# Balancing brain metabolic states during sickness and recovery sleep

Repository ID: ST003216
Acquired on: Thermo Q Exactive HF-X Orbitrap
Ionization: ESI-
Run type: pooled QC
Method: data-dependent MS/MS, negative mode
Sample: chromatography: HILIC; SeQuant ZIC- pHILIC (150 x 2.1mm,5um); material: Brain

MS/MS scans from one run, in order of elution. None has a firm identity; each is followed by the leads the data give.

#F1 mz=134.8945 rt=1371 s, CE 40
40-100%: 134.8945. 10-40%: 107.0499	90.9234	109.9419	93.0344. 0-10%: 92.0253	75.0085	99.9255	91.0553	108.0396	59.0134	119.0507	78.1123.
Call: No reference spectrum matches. Formula: undetermined. The spectrum may be mixed.

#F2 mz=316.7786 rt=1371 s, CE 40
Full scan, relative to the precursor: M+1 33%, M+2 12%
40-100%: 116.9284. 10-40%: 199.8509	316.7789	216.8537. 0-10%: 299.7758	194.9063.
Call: Likely inorganic or metal-containing ion. Confidence 0.80.

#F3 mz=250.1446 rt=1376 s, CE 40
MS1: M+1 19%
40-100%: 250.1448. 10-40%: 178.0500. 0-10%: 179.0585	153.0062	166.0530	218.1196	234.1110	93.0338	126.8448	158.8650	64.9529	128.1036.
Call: Ion C14H20NO3-, likely [M-H]- of C14H21NO3; structure open. This scan alone may not settle the call. Confidence 0.88.
Fragment ions: 250.1448: C14H20NO3- precursor | 179.0585: C9H9NO3-• | 178.0500: C9H8NO3- (loss of C5H12) | 93.0338: C6H5O-

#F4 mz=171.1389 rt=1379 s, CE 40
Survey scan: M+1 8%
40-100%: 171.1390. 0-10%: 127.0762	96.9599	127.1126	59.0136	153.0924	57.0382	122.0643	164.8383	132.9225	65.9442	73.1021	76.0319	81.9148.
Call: Ion C10H19O2-, likely [M-H]- of C10H20O2; structure open.

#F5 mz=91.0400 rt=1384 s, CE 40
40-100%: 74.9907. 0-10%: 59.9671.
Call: Ion C3H7O3-, likely [M-H]- of C3H8O3; structure open. Much of the strong signal is not assigned to this ion. The spectrum may be mixed.

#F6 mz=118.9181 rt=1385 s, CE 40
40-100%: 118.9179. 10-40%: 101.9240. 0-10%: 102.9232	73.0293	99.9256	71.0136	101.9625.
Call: Likely inorganic or metal-containing ion. Confidence 0.80. The spectrum may be mixed.

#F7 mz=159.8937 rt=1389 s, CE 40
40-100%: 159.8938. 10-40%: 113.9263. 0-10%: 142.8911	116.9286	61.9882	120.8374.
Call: Likely inorganic or metal-containing ion. Confidence 0.80.

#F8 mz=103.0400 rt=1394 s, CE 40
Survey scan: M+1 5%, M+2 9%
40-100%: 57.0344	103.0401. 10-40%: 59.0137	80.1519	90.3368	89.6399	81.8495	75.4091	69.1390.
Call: Ion formula C4H7O3-; adduct and structure open.

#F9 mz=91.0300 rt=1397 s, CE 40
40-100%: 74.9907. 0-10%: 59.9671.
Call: Best ion formula, uncertain: C5H3N2-. Another ion of the same compound would help confirm this. Much of the strong signal is not assigned to this ion. The spectrum may be mixed.

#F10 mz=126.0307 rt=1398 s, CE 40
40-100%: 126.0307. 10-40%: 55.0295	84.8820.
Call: Ion C4H4N3O2-, likely [M-H]- of C4H5N3O2; structure open. This scan alone may not settle the call. Confidence 0.80.
Candidates for C4H5N3O2 [M-H]-, with the chance of each: 5-Aminouracil, Nc1c[nH]c(=O)[nH]c1=O, p=23% | 6-Azathymine, Cc1n[nH]c(=O)[nH]c1=O, p=3% | none of these, p=74%
Fragment ions: 126.0307: C4H4N3O2- precursor | 55.0295: C2H3N2- (loss of C2HNO2)

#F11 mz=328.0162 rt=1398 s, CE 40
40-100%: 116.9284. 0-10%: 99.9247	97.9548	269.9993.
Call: Likely inorganic or metal-containing ion. Confidence 0.65.

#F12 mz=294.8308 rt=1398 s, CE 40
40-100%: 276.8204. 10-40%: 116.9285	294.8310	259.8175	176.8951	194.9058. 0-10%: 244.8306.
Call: Likely inorganic or metal-containing ion. Confidence 0.80.

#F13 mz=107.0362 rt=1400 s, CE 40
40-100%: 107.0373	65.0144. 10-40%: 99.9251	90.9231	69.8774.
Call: Ion C4H3N4-, likely [M-H]- of C4H4N4; structure open. Confidence 0.86. The spectrum may be mixed.
Fragment ions: 107.0373: C4H3N4- precursor | 65.0144: C3HN2- (loss of CH2N2)

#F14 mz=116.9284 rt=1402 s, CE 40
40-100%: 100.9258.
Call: Likely inorganic or metal-containing ion. Confidence 0.80.

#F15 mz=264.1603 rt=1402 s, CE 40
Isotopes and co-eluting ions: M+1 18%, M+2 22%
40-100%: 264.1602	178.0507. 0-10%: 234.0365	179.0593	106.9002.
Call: Ion C15H22NO3-, likely [M-H]- of C15H23NO3; structure open. Confidence 0.80.
Fragment ions: 264.1602: C15H22NO3- precursor | 179.0593: C9H9NO3-• | 178.0507: C9H8NO3- (loss of C6H14)

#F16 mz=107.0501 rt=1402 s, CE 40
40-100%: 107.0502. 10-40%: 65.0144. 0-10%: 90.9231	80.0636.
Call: Ion formula C7H7O-; adduct and structure open.

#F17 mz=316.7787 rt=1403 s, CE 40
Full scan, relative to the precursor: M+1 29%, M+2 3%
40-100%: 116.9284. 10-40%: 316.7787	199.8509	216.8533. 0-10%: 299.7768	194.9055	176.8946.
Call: Likely inorganic or metal-containing ion. Confidence 0.80.

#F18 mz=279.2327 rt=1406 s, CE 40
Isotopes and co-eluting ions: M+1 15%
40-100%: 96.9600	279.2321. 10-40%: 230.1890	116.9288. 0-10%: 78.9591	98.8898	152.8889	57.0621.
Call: Best ion formula, uncertain: C18H31O2-.

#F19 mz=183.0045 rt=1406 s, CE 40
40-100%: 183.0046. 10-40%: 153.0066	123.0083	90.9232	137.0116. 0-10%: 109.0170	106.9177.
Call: Ion C6H3N2O5-, likely [M-H]- of C6H4N2O5; structure open. The spectrum may be mixed.

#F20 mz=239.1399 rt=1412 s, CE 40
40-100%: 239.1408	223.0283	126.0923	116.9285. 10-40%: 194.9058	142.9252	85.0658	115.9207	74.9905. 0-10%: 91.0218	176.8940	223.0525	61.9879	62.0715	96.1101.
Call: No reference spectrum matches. Formula: undetermined. By mass alone: 126.0923 C7H12NO-, 85.0658 C5H9O-. The spectrum may be mixed.

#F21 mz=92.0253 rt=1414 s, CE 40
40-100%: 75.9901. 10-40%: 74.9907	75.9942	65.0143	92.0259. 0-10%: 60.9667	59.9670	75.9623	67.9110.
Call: Ion formula C4H2N3-; adduct and structure open. May be an in-source fragment. Much of the strong signal is not assigned to this ion. The spectrum may be mixed.

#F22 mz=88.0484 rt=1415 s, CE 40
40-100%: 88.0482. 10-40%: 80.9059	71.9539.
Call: Best ion formula, uncertain: C4H7O2-. The selected precursor is its M+1 isotope peak. The spectrum may be mixed.
